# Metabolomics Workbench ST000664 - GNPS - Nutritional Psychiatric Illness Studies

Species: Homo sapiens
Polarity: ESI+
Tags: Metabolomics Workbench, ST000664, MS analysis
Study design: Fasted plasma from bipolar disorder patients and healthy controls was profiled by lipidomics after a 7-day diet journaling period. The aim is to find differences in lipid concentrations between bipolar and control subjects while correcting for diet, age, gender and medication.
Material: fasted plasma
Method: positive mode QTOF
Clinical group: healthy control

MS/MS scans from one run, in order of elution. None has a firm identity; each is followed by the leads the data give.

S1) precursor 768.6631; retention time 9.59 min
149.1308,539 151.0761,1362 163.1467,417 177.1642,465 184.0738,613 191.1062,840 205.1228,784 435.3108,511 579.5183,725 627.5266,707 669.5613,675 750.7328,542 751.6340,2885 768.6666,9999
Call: Neutral losses: NH3 to 751.6340. Formula: undetermined. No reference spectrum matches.

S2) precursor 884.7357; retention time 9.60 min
59.0634,82 184.0737,149 571.4649,98 573.4868,4316 [C37H65O4+] 575.5025,6132 [C37H67O4+] 587.4659,168 599.5038,153 601.5156,388 [C39H69O4+] 611.4652,278 [C39H63O5+] 613.4848,214 849.6956,179 867.7010,2411 881.8719,70 884.7381,9999 [C55H98NO7+ precursor]
Call: Tentative composition C55H98NO7+.

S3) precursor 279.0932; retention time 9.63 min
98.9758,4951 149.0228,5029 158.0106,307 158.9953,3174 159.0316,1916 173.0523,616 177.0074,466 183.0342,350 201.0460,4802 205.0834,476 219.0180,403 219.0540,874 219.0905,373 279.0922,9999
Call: Ion formula C18H16OP+; adduct and structure open. Much of the strong signal is not assigned to this ion.

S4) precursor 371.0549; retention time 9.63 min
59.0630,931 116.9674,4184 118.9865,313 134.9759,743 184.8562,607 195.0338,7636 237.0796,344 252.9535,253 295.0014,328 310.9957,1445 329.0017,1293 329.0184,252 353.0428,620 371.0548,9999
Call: Reads as metal adduct ion.

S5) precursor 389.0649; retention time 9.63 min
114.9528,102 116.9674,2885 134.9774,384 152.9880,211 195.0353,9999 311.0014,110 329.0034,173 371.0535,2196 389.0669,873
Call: Possibly a dimer of the ion at 195.0353. Neutral losses: H2O to 371.0535. Formula: undetermined. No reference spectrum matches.

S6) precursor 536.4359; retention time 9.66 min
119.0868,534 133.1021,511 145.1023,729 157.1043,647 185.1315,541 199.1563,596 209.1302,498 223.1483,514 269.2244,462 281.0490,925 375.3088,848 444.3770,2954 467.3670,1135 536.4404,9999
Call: Low-mass fragments fit 145.1023 C11H13+, 133.1021 C10H13+. Formula: undetermined. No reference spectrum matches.

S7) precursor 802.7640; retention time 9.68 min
184.0743,930 264.2685,1976 [C18H34N+] 502.5033,1629 505.4262,416 [C32H57O4+] 507.4422,410 [C32H59O4+] 509.4549,317 520.5057,578 522.5231,1377 [C34H68NO2+] 538.5058,263 540.5341,388 545.4521,265 601.5211,1658 784.7556,9999 [C52H98NO3+] 802.7625,6345 [C52H100NO4+ precursor]
Call: Tentatively CCCCCCCCC=CCCCCCCCC(=O)OCC(NC(=O)CCCCCCCCCCCCCCC)C(O)C=CCCCCCCCCCCCCC or a related isomer (C52H99NO4, [M+H]+).
Candidates for C52H99NO4 [M+H]+, with the chance of each: CCCCCCCCC=CCCCCCCCC(=O)OCC(NC(=O)CCCCCCCCCCCCCCC)C(O)C=CCCCCCCCCCCCCC, p=0.51; CCCCCCCCC=CCCCCCCCC(=O)NC(COC(=O)CCCCCCCCCCCCCCC)C(O)C=CCCCCCCCCCCCCC, p=0.16; none of these, p=0.33

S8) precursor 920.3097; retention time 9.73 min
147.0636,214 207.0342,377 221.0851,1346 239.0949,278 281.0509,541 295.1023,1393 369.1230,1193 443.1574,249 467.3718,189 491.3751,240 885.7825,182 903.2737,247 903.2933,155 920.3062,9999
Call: Reads as siloxane background ion.

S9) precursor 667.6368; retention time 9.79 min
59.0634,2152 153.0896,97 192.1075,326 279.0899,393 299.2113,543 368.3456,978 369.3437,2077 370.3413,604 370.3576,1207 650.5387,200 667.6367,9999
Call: Tentative composition C41H83N2O4+. Another ion of the same compound would help confirm this.

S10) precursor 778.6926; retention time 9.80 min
221.0484,578 473.3303,663 479.4079,704 [C30H55O4+] 481.4248,900 [C30H57O4+] 507.4383,1405 [C32H59O4+] 519.4404,1038 [C33H59O4+] 521.4540,958 [C33H61O4+] 522.5233,1188 [C34H68NO2+] 533.4517,578 535.4725,598 [C34H63O4+] 561.4901,660 [C36H65O4+] 743.6185,2380 761.6403,628 778.6868,9999 [C48H92NO6+ precursor]
Call: Ion formula C48H92NO6+; adduct and structure open. Class: Glycerolipids.

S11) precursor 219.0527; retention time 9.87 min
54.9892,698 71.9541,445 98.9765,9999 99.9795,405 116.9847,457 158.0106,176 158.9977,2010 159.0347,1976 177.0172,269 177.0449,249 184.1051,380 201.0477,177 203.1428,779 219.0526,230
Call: Reads as metal adduct ion.

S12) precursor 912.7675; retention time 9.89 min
59.0636,122 339.2870,149 575.5025,136 577.5131,191 599.5031,341 601.5170,9813 [C39H69O4+] 603.5328,3755 [C39H71O4+] 613.4828,541 [C39H65O5+] 615.4916,315 625.5162,205 877.7234,246 895.7339,2575 [C57H99O7+] 899.7106,294 912.7634,9999 [C57H102NO7+ precursor]
Call: Tentative composition C57H102NO7+.

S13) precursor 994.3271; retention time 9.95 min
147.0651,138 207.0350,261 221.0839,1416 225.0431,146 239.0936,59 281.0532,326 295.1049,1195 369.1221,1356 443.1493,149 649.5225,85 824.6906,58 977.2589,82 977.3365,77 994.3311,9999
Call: Reads as siloxane background ion.

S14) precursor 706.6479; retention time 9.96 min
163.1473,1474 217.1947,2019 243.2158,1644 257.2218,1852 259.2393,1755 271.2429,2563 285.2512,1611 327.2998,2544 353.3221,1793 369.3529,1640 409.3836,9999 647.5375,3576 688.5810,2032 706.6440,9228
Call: Formula: undetermined. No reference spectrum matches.

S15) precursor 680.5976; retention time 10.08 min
147.1158,213 161.1299,211 175.1464,189 243.2117,230 259.2409,212 287.2729,215 295.2270,487 [C18H31O3+] 369.3510,9999 [C27H45+] 495.2662,345 551.3303,532 607.3849,560 663.4519,1858 663.5700,1855 [C45H75O3+] 680.6061,718 [C45H78NO3+ precursor]
Call: Tentatively CCCc1oc(CCCCCCCCC(=O)OC2CCC3(C)C(=CCC4C3CCC3(C)C(C(C)CCCC(C)C)CCC43)C2)c(C)c1C or a related isomer (C45H74O3, [M+NH4]+). Class: Steroids and steroid derivatives.

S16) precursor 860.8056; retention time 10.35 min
263.2378,555 [C18H31O+] 339.2914,481 [C21H39O3+] 561.4875,9467 [C36H65O4+] 563.5027,9999 [C36H67O4+] 573.4890,1208 575.5039,4626 [C37H67O4+] 577.5184,645 [C37H69O4+] 587.5036,4792 589.5189,2044 [C38H69O4+] 601.5185,9618 603.5345,2069 [C39H71O4+] 825.7333,444 843.7440,2466 857.9987,402
Call: Tentative composition C55H106NO5+.

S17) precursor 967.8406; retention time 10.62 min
59.0631,581 603.5107,120 [C37H67N2O4+] 605.5515,57 653.5544,215 [C43H73O4+] 670.5870,66 882.7636,1805 883.7875,153 885.7543,153 967.8412,9999 [C61H111N2O6+ precursor]
Call: Tentative composition C61H111N2O6+. Another ion of the same compound would help confirm this.

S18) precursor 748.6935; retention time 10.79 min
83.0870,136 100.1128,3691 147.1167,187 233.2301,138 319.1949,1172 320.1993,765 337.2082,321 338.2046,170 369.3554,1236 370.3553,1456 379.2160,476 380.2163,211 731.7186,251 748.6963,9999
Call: Tentative composition C51H90NO2+.

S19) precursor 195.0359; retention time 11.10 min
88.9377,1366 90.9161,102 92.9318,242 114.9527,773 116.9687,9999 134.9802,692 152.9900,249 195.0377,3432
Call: Reads as inorganic or metal-containing ion.

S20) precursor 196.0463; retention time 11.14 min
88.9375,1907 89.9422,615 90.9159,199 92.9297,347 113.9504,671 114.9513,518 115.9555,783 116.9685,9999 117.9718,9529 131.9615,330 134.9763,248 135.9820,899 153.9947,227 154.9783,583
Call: Reads as inorganic or metal-containing ion.

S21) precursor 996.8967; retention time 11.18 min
601.5095,565 [C38H67NO4+•] 627.5179,289 673.6171,518 [C44H81O4+] 675.6221,531 687.6230,464 697.6152,1038 [C46H81O4+] 698.6068,305 [C45H80NO4+] 699.6317,584 [C46H83O4+] 699.6578,305 [C46H85NO3+•] 760.5769,339 911.7982,663 [C58H105NO6+•] 911.8264,464 [C63H107O3+] 979.8809,1385 996.8942,9999 [C64H118NO6+ precursor]
Call: Ion formula C64H118NO6+; adduct and structure open. Class: Glycerolipids.

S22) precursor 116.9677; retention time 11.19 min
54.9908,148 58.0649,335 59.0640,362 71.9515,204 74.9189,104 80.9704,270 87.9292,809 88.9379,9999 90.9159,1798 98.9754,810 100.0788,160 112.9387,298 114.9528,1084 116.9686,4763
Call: Reads as inorganic or metal-containing ion.

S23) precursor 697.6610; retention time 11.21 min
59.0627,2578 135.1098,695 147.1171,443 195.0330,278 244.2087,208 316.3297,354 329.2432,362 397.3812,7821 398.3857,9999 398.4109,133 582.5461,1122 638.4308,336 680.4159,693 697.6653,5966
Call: Ranked ion formulas (unconfirmed): C46H85N2O2+ (score 0.73, explains 63%). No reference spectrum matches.

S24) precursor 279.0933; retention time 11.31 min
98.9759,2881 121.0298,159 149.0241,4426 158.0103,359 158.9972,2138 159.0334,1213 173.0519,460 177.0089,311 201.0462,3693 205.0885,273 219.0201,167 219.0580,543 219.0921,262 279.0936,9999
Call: Ion formula C18H16OP+; adduct and structure open.

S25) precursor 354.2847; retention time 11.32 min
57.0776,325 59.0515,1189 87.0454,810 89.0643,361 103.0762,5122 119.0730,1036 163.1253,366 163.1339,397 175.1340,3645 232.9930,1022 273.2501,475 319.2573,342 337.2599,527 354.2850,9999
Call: Neutral losses: NH3 to 337.2599. Low-mass fragments fit 163.1339 C8H19O3+, 103.0762 C5H11O2+. Formula: undetermined. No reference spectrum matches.

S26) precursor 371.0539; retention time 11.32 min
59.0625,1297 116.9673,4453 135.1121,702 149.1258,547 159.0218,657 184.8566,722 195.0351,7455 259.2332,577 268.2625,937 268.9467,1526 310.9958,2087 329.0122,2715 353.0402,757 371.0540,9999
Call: Reads as metal adduct ion. A better scan would help confirm this.

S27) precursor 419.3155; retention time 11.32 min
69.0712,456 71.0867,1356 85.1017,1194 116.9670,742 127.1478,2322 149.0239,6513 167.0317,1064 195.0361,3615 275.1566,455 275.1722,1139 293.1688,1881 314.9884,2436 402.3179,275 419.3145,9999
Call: [M+H]+ of C26H42O4; probably Diisononyl phthalate, CC(C)CCCCCCOC(=O)c1ccccc1C(=O)OCCCCCCC(C)C or a near isomer.

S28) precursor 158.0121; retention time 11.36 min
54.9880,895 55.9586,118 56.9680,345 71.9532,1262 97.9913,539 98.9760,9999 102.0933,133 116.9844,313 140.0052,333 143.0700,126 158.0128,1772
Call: Reads as inorganic or metal-containing ion.

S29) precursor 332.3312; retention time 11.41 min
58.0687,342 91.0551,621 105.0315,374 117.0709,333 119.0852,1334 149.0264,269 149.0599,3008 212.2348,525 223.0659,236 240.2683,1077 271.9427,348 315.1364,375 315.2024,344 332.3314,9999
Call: Tentative composition C23H42N+.
